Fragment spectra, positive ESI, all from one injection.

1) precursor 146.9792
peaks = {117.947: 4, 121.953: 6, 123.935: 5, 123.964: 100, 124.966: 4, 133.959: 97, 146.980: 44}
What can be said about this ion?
Likely inorganic or metal-containing ion. Retention 625 s.

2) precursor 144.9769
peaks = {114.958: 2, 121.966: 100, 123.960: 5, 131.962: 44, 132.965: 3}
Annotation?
Likely inorganic or metal-containing ion. Retention 619 s.

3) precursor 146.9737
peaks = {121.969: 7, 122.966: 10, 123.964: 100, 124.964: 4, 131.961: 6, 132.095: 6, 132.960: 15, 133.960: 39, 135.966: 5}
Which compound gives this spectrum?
Likely inorganic or metal-containing ion. Retention 626 s.

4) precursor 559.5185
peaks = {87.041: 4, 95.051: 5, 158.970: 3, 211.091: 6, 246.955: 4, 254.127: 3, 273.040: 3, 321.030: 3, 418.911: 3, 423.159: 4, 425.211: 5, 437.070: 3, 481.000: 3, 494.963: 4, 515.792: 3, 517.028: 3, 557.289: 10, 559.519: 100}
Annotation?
Tentative composition C34H68N2NaO2+. This ion alone may not settle the call. Retention 619 s.

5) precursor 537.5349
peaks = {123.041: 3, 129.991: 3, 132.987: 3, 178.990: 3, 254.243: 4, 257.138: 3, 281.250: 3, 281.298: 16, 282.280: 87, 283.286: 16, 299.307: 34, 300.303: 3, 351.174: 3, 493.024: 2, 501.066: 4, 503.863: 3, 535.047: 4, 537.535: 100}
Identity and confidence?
C34H69N2O2+; most likely C34H68N2O2 as [M+H]+. No structure assigned. A better scan would help confirm this. Retention 622 s.
Candidates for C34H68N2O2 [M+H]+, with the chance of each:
  N-[2-(hexadecanoylamino)ethyl]hexadecanamide, CCCCCCCCCCCCCCCC(=O)NCCNC(=O)CCCCCCCCCCCCCCC, p=0.25
  2-hexyl-N-[2-(2-hexyldecanoylamino)ethyl]decanamide, CCCCCCCCC(CCCCCC)C(=O)NCCNC(=O)C(CCCCCC)CCCCCCCC, p=0.06
  other, p=0.69
Fragment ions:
  282.280: C18H36NO+
  299.307: C18H39N2O+
  537.535: C34H69N2O2+ (precursor)
